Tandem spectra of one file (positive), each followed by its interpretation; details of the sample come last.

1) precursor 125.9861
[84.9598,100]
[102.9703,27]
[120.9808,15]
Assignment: Reads as calcium adduct ion (CaC3H4NO2+). RT 4.0 min.

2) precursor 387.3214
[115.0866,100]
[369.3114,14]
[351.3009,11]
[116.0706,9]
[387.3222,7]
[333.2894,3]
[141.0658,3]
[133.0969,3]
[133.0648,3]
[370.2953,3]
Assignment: Tentatively 3-hydroxyhexadecanoyl ornithine, CCCCCCCCCCCCCC(O)CC(=O)NC(CCCN)C(=O)O or a related isomer (C21H42N2O4, [M+H]+). Likely class: Carboxylic acids and derivatives. RT 4.4 min.
Peak formulas, by exact mass: m/z 387.3222 C21H43N2O4+ precursor; m/z 369.3114 C21H41N2O3+; m/z 351.3009 C21H39N2O2+; m/z 116.0706 C5H10NO2+; m/z 115.0866 C5H11N2O+
Candidates for C21H42N2O4 [M+H]+, with the chance of each: 3-hydroxyhexadecanoyl ornithine, CCCCCCCCCCCCCC(O)CC(=O)NC(CCCN)C(=O)O: 62%; other: 38%

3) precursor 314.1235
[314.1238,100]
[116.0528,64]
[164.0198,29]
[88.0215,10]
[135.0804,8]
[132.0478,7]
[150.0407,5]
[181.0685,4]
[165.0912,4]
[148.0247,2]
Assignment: Ranked ion formulas (unconfirmed): C15H24NO2S2+ 0.76. Top candidate: [M+H]+ of C15H23NO2S2. If C15H24NO2S2+: main product ions: 181.0685 C10H13OS+, 165.0912 C10H13O2+, 164.0198 C5H10NOS2+, 150.0407 C5H12NS2+, 135.0804 C9H11O+, 132.0478 C5H10NOS+, 116.0528 C5H10NS+, 88.0215 C3H6NS+. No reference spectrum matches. RT 4.1 min.

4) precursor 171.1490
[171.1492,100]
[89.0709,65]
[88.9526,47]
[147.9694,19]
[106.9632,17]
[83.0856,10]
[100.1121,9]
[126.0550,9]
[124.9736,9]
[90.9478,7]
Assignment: Likely formula C9H18N2O ([M+H]+, ion C9H19N2O+). RT 4.2 min.

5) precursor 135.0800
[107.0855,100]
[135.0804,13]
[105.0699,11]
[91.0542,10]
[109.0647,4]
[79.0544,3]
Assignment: Likely formula C9H10O ([M+H]+, ion C9H11O+). Likely class: Benzene and substituted derivatives. RT 4.4 min.
Peak formulas, by exact mass: m/z 135.0804 C9H11O+ precursor; m/z 109.0647 C7H9O+; m/z 107.0855 C8H11+; m/z 105.0699 C8H9+; m/z 91.0542 C7H7+
Candidates for C9H10O [M+H]+, with the chance of each: 3,4-Dimethylbenzaldehyde, Cc1ccc(C=O)cc1C: 15%; 2,4-Dimethylbenzaldehyde, Cc1ccc(C=O)c(C)c1: 7%; 3,5-Dimethylbenzaldehyde, Cc1cc(C)cc(C=O)c1: 4%; other: 74%

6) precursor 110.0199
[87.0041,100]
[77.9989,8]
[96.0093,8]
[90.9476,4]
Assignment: Reads as magnesium adduct ion (MgC2H4N3O+). A better scan would help confirm this. RT 4.0 min.

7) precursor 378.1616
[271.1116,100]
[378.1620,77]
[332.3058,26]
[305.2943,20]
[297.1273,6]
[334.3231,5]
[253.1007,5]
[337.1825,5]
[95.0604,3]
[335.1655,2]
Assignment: Ranked ion formulas (unconfirmed): C19H22F2N3O3+ 0.17. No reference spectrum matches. RT 4.2 min.

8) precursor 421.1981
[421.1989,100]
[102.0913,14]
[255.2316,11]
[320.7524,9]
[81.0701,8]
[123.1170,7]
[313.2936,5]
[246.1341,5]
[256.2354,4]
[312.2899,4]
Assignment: The ion is C24H30NaO5+. This ion alone may not settle the call. RT 5.1 min.

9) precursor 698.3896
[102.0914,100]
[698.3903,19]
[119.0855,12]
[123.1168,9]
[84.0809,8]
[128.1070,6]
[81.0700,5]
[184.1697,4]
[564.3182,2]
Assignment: Ranked ion formulas (unconfirmed): C39H56NO10+ 0.58. If C39H56NO10+: main product ions: 128.1070 C7H14NO+, 123.1168 C9H15+, 119.0855 C9H11+, 102.0914 C5H12NO+, 84.0809 C5H10N+, 81.0700 C6H9+. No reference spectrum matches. RT 4.2 min.

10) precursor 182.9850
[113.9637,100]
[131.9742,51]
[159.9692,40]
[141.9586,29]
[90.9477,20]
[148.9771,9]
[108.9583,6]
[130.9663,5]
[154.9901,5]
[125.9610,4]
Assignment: Reads as iron adduct ion (FeC5H7N2O2+). RT 4.2 min.

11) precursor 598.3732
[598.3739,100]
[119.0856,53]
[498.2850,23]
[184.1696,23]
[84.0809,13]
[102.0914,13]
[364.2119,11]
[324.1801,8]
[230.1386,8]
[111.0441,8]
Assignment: Ranked ion formulas (unconfirmed): C35H52NO7+ 0.75. If C35H52NO7+: fragment formulas: 498.2850 C29H40NO6+, 364.2119 C20H30NO5+, 324.1801 C17H26NO5+, 230.1386 C11H20NO4+, 184.1696 C11H22NO+, 119.0856 C9H11+, 111.0441 C6H7O2+. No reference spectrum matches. RT 4.1 min.

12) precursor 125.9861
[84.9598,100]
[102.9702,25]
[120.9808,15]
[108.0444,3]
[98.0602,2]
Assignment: Reads as calcium adduct ion (CaC3H4NO2+). RT 4.6 min.

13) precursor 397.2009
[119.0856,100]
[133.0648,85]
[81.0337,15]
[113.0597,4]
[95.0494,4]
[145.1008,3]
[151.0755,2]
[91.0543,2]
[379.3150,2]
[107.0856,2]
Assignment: The ion is C24H29O5+. A better scan would help confirm this. RT 4.8 min.
Peak formulas, by exact mass: m/z 133.0648 C9H9O+; m/z 119.0856 C9H11+; m/z 113.0597 C6H9O2+; m/z 95.0494 C6H7O+; m/z 81.0337 C5H5O+

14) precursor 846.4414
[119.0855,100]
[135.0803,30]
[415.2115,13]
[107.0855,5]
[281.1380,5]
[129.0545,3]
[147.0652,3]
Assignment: Tentatively Dimethyldibenzylidene sorbitol, Cc1ccc(C2OC3COC(c4ccc(C)c(C)c4)OC3C(C(O)CO)O2)cc1C or a related isomer (C24H30O6, [2M+NH4]+). This ion alone may not settle the call. RT 4.5 min.
Peak formulas, by exact mass: m/z 415.2115 C24H31O6+; m/z 281.1380 C15H21O5+; m/z 135.0803 C9H11O+; m/z 119.0855 C9H11+; m/z 107.0855 C8H11+

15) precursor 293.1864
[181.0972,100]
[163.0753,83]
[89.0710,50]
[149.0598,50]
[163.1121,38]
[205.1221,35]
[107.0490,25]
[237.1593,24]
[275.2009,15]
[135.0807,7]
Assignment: Likely formula C16H24N2O3 ([M+H]+, ion C16H25N2O3+). Likely class: Benzene and substituted derivatives. RT 4.2 min.
Peak formulas, by exact mass: m/z 237.1593 C13H21N2O2+; m/z 205.1221 C13H17O2+; m/z 181.0972 C9H13N2O2+; m/z 163.1121 C11H15O+; m/z 163.0753 C10H11O2+; m/z 149.0598 C9H9O2+; m/z 135.0807 C9H11O+; m/z 107.0490 C7H7O+; m/z 89.0710 C3H9N2O+

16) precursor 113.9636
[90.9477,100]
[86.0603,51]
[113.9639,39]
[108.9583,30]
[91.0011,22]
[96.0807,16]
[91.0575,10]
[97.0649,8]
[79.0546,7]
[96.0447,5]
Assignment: No formula scored well. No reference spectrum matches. RT 4.0 min.

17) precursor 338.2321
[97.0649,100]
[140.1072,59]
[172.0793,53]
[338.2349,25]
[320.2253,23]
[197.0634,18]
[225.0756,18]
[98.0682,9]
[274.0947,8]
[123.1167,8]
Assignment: Ion formula probably C19H32NO4+. This ion alone may not settle the call. RT 4.4 min.
Peak formulas, by exact mass: m/z 338.2349 C19H32NO4+ precursor; m/z 140.1072 C8H14NO+; m/z 123.1167 C9H15+; m/z 97.0649 C6H9O+

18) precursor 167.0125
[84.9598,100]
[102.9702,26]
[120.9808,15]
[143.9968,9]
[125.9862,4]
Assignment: Reads as inorganic or metal-containing ion. RT 4.5 min.

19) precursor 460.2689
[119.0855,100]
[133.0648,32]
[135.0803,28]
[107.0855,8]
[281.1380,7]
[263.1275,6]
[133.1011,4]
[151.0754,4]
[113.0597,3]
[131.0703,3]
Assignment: Likely formula C26H34O6 ([M+NH4]+, ion C26H38NO6+). A better scan would help confirm this. RT 4.7 min.
Peak formulas, by exact mass: m/z 281.1380 C15H21O5+; m/z 263.1275 C15H19O4+; m/z 135.0803 C9H11O+; m/z 133.1011 C10H13+; m/z 133.0648 C9H9O+; m/z 119.0855 C9H11+; m/z 107.0855 C8H11+

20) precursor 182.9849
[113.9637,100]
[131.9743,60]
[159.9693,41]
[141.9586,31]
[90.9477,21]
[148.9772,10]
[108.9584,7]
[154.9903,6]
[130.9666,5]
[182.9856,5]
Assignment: Reads as iron adduct ion (FeC5H7N2O2+). RT 5.0 min.

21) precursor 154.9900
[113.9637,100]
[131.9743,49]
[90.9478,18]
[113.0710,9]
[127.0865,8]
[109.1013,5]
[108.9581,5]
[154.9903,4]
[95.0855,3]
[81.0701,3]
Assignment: Reads as inorganic or metal-containing ion. RT 4.7 min.

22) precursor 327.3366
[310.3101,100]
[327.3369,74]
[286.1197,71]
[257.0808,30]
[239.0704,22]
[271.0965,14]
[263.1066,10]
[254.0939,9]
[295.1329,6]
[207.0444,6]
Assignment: Likely formula C20H42N2O ([M+H]+, ion C20H43N2O+). RT 5.0 min.

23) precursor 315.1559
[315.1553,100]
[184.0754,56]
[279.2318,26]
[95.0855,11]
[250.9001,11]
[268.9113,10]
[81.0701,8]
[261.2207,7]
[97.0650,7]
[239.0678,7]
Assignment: By mass alone: 97.0650 C6H9O+, 95.0855 C7H11+, 81.0701 C6H9+. No formula scored well. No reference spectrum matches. RT 4.3 min.

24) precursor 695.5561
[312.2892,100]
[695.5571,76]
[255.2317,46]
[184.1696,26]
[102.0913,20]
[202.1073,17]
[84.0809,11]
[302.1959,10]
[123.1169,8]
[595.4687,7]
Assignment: Ranked ion formulas (unconfirmed): C40H75N2O7+ 0.80. If C40H75N2O7+: fragments: 595.4687 C34H63N2O6+, 312.2892 C19H38NO2+, 302.1959 C15H28NO5+, 255.2317 C16H31O2+, 202.1073 C9H16NO4+, 184.1696 C11H22NO+, 123.1169 C9H15+, 102.0913 C5H12NO+, 84.0809 C5H10N+. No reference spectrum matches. RT 4.9 min.

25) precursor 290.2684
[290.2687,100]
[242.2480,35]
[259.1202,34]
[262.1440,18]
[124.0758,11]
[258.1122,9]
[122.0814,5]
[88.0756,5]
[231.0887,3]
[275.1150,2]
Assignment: Ion formula probably C16H36NO3+. A better scan would help confirm this. RT 4.1 min.

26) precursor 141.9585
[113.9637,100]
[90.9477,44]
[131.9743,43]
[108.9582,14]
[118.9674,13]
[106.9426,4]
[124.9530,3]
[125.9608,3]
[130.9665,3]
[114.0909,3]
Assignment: Reads as inorganic or metal-containing ion. RT 4.1 min.

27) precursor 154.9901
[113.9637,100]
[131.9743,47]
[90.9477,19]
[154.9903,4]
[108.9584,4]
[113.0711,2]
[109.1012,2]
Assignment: Reads as inorganic or metal-containing ion. RT 4.2 min.

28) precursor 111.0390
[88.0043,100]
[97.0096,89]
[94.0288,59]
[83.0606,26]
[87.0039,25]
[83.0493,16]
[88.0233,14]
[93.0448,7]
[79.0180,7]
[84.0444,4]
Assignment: No formula scored well. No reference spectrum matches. RT 4.6 min.

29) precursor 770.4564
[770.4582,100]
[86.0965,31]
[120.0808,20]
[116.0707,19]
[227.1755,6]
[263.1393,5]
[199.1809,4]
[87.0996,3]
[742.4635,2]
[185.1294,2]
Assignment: By mass alone: 120.0808 C8H10N+, 116.0707 C5H10NO2+, 86.0965 C5H12N+. No formula scored well. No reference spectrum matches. RT 4.1 min.

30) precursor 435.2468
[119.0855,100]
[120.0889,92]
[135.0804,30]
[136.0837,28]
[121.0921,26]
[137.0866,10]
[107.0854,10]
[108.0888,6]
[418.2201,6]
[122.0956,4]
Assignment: By mass alone: 135.0804 C9H11O+, 119.0855 C9H11+, 107.0854 C8H11+. No formula scored well. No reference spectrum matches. RT 4.5 min.

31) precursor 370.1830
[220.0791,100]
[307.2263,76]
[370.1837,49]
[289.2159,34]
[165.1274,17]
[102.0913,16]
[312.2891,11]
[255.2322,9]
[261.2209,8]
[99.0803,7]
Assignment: By mass alone: 165.1274 C11H17O+, 102.0913 C5H12NO+, 99.0803 C6H11O+. No formula scored well. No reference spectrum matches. RT 4.9 min.

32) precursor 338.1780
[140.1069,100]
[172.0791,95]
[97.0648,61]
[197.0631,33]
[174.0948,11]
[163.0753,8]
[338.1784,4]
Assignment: Ranked ion formulas (unconfirmed): C18H28NO3S+ 0.90. Top candidate: [M+H]+ of C18H27NO3S. If C18H28NO3S+: fragment formulas: 197.0631 C10H13O2S+, 174.0948 C8H16NOS+, 172.0791 C8H14NOS+, 163.0753 C10H11O2+, 140.1069 C8H14NO+, 97.0648 C6H9O+. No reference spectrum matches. RT 4.3 min.

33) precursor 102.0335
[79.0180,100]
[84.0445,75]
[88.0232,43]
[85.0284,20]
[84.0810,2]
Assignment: No formula scored well. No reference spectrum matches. RT 4.5 min.

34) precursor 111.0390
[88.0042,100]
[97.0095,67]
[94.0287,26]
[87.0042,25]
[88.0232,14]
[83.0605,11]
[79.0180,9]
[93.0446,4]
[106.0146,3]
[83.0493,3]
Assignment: No formula scored well. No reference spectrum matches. RT 4.1 min.

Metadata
Organism or sample type: Homo sapiens
Mass spectrometer: Q Exactive
Preparation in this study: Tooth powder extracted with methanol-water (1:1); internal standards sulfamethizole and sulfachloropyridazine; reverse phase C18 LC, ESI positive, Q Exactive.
Material: tooth powder
Clinical group: no disease reported
Extract: methanol-water (1:1)
Method: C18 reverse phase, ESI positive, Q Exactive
Data set: phase2 1000 teeth
